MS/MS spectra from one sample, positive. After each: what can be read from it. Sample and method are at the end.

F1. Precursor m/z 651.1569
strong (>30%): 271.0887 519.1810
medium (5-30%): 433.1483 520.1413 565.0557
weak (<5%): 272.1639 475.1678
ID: Formula candidates: C40H25F2N2O3S+, score 0.21. Retention 2973 s. Collision energy 35.

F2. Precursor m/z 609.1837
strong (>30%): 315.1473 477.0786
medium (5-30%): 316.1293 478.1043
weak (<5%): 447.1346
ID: Formula candidates: C27H34N2O12P+, score 0.08. Retention 2982 s. Collision energy 35.

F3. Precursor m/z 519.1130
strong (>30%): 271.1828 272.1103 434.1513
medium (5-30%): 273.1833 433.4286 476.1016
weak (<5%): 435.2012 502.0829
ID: Best ion formula, uncertain: C24H23O13+. This scan alone may not settle the call. Much of the strong signal is not assigned to this ion. Retention 2984 s. Collision energy 35.

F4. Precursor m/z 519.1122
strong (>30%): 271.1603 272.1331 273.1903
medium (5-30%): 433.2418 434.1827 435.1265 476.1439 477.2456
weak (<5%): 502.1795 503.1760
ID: Best ion formula, uncertain: C24H23O13+. This scan alone may not settle the call. Much of the strong signal is not assigned to this ion. Retention 2986 s. Collision energy 35.

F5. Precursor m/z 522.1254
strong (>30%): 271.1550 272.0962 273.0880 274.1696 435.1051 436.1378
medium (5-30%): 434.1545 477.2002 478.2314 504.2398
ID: Formula candidates: C18H31NNaO11P2+, score 0.28. Retention 2993 s. Collision energy 35.

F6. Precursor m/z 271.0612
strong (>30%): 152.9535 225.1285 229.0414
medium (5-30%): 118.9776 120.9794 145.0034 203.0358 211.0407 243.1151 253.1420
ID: Best ion formula, uncertain: C15H11O5+. This scan alone may not settle the call. Retention 2997 s. Collision energy 35.

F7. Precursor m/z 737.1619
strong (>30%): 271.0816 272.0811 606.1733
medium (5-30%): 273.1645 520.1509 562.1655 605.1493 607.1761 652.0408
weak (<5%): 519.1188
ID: Formula candidates: C29H39O18P2+, score 0.27. Retention 2998 s. Collision energy 35.

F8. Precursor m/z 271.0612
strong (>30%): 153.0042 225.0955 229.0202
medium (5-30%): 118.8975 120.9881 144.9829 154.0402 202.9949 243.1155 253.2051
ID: Best ion formula, uncertain: C15H11O5+. This scan alone may not settle the call. Retention 3000 s. Collision energy 35.

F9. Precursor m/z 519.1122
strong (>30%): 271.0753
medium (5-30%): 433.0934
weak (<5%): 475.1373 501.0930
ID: Best ion formula, uncertain: C24H23O13+. This scan alone may not settle the call. Confidence 0.88. Retention 3003 s. Collision energy 35.
Peak assignments: 271.0753 C19H11O2+
Possible structures (probability): Pelargonidin 3-O-(6-O-malonyl-glucoside), O=C(O)CC(=O)OCC1OC(Oc2cc3c(O)cc(O)cc3[o+]c2-c2ccc(O)cc2)C(O)C(O)C1O as [M]+ (7%); Malonylgenistin, O=C(O)CC(=O)OCC1OC(Oc2cc(O)c3c(=O)c(-c4ccc(O)cc4)coc3c2)C(O)C(O)C1O as [M+H]+ (3%); other (90%)

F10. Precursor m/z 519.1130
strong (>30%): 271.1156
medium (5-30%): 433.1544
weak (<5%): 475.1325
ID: Best ion formula, uncertain: C24H23O13+. This scan alone may not settle the call. Retention 3006 s. Collision energy 35.

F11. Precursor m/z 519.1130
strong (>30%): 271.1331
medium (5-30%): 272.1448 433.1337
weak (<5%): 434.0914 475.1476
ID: Best ion formula, uncertain: C24H23O13+. This scan alone may not settle the call. Confidence 0.88. Retention 3006 s. Collision energy 35.
Peak assignments: 271.1331 C17H19O3+
Possible structures (probability): Pelargonidin 3-O-(6-O-malonyl-glucoside), O=C(O)CC(=O)OCC1OC(Oc2cc3c(O)cc(O)cc3[o+]c2-c2ccc(O)cc2)C(O)C(O)C1O as [M]+ (7%); Malonylgenistin, O=C(O)CC(=O)OCC1OC(Oc2cc(O)c3c(=O)c(-c4ccc(O)cc4)coc3c2)C(O)C(O)C1O as [M+H]+ (3%); other (90%)

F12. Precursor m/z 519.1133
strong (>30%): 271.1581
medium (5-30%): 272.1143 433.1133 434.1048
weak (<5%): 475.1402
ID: Best ion formula, uncertain: C24H23O13+. This scan alone may not settle the call. Much of the strong signal is not assigned to this ion. Retention 3008 s. Collision energy 35.

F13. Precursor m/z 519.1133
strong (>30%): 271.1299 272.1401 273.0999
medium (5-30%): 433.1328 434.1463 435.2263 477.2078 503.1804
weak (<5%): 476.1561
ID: Best ion formula, uncertain: C24H23O13+. This scan alone may not settle the call. Much of the strong signal is not assigned to this ion. Retention 3008 s. Collision energy 35.

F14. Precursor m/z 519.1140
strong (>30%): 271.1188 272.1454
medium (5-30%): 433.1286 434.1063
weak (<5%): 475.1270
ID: Best ion formula, uncertain: C24H23O13+. This scan alone may not settle the call. Retention 3010 s. Collision energy 35.

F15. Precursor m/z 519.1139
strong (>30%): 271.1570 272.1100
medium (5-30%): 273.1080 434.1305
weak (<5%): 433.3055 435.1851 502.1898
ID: Formula candidates: C16H29N2O13P2+, score 0.11. Retention 3017 s. Collision energy 35.

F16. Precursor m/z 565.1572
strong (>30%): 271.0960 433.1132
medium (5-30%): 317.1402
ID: Best ion formula, uncertain: C26H29O14+. This scan alone may not settle the call. Confidence 0.81. Retention 3018 s. Collision energy 35.
Peak assignments: 271.0960 C16H15O4+; 433.1132 C21H21O10+
Possible structures (probability): Apiin, O=c1cc(-c2ccc(O)cc2)oc2cc(OC3OC(CO)C(O)C(O)C3OC3OCC(O)(CO)C3O)cc(O)c12 as [M+H]+ (32%); Pelargonidin 3-lathyroside, OCC1OC(Oc2cc3c(O)cc(O)cc3[o+]c2-c2ccc(O)cc2)C(OC2OCC(O)C(O)C2O)C(O)C1O as [M]+ (3%); other (65%)

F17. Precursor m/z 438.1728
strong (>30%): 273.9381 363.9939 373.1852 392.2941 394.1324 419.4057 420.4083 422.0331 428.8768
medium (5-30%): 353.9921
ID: Likely multiply charged ion. This ion alone may not settle the call. Confidence 0.90. Retention 3040 s. Collision energy 35.

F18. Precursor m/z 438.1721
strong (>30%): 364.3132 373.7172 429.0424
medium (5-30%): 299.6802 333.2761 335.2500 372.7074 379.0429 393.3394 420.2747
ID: Likely multiply charged ion. This ion alone may not settle the call. Confidence 0.90. Retention 3042 s. Collision energy 35.

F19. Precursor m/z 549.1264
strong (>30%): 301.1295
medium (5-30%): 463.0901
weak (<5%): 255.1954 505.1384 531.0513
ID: Formula candidates: C22H31O12P2+, score 0.43. Retention 3045 s. Collision energy 35.

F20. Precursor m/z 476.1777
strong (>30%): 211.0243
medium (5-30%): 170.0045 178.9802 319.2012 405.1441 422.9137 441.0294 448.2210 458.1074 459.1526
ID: Precursor loses NH3 to 459.1526. Retention 3067 s. Collision energy 35.

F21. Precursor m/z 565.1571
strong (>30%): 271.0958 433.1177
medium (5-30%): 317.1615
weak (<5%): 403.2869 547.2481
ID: Formula candidates: C30H26N2NaO8+, score 0.24. Retention 3077 s. Collision energy 35.

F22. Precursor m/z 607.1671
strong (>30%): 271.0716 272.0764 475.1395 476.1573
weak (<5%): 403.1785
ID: Formula candidates: C29H27N4O11+, score 0.11. Retention 3088 s. Collision energy 35.

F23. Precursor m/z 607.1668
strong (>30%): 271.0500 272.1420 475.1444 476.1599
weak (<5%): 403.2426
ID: Formula candidates: C29H27N4O11+, score 0.11. Retention 3090 s. Collision energy 35.

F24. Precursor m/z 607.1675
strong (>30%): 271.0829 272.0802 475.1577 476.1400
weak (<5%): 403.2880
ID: Formula candidates: C38H27N2O4S+, score 0.09. Retention 3092 s. Collision energy 35.

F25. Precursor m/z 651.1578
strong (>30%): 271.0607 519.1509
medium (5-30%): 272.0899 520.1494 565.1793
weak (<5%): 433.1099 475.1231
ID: Formula candidates: C28H32N2O14P+, score 0.08. Retention 3095 s. Collision energy 35.

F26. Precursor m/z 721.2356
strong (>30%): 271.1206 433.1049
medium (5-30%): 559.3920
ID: Best ion formula, uncertain: C34H41O17+. This scan alone may not settle the call. Much of the strong signal is not assigned to this ion. Retention 3104 s. Collision energy 35.

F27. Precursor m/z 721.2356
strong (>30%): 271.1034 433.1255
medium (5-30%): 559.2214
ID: Best ion formula, uncertain: C34H41O17+. This scan alone may not settle the call. Confidence 0.71. Retention 3105 s. Collision energy 35.
Peak assignments: 271.1034 C9H19O9+

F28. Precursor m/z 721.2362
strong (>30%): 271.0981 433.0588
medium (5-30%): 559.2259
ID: Best ion formula, uncertain: C34H41O17+. This scan alone may not settle the call. Retention 3107 s. Collision energy 35.

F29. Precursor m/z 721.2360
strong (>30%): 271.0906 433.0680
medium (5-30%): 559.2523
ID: Best ion formula, uncertain: C34H41O17+. This scan alone may not settle the call. Much of the strong signal is not assigned to this ion. Retention 3109 s. Collision energy 35.

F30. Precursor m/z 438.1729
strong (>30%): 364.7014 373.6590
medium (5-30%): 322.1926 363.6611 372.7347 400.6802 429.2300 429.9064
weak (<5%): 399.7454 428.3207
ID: Likely multiply charged ion. This ion alone may not settle the call. Confidence 0.90. Retention 3114 s. Collision energy 35.

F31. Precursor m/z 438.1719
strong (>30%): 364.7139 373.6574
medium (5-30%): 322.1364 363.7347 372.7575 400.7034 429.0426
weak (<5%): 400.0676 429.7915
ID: Likely multiply charged ion. This ion alone may not settle the call. Confidence 0.90. Retention 3115 s. Collision energy 35.

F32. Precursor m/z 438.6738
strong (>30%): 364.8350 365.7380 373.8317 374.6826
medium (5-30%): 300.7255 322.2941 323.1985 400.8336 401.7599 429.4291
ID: Likely inorganic or metal-containing ion. Confidence 0.65. The spectrum may be mixed. Retention 3116 s. Collision energy 35.

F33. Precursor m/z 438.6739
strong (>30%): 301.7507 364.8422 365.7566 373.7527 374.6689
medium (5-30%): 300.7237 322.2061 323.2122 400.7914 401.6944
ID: Likely inorganic or metal-containing ion. Confidence 0.65. The spectrum may be mixed. Retention 3119 s. Collision energy 35.

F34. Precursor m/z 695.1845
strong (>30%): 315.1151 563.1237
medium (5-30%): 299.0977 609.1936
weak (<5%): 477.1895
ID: Formula candidates: C28H41O16P2+, score 0.42. Retention 3128 s. Collision energy 35.

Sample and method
Listed for the study as a whole: Petroselinum crispum, blank sample
Mass spectrometer: LTQ-FT (Thermo Fisher Scientific)
Sample: cultivar: Paramount; organism: Petroselinum crispum; tissue: root; treatment: cultivation shelf grown, 34S labeled
Title: LC-MS analysis of parsley
